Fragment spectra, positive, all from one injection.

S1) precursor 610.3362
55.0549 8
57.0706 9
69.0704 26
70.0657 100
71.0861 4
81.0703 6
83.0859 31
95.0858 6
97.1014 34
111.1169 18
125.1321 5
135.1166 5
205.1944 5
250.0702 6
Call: By mass alone: 125.1321 C9H17+, 111.1169 C8H15+, 97.1014 C7H13+, 95.0858 C7H11+. It comes off at 3256 s.

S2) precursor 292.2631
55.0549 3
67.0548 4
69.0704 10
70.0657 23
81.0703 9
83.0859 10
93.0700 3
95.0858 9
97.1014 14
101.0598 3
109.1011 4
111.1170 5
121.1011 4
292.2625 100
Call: By mass alone: 111.1170 C8H15+, 109.1011 C8H13+, 97.1014 C7H13+, 95.0858 C7H11+, 93.0700 C7H9+. It comes off at 3256 s.

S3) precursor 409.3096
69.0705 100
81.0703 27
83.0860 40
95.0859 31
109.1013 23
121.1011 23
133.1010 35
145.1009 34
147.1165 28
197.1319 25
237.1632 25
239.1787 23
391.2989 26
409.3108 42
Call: By mass alone: 147.1165 C11H15+, 145.1009 C11H13+, 133.1010 C10H13+, 109.1013 C8H13+, 95.0859 C7H11+. It comes off at 3257 s.

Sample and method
Organism: Aspergillus wentii
Acquired on: Q Exactive
Project: FAC-MS A terreus
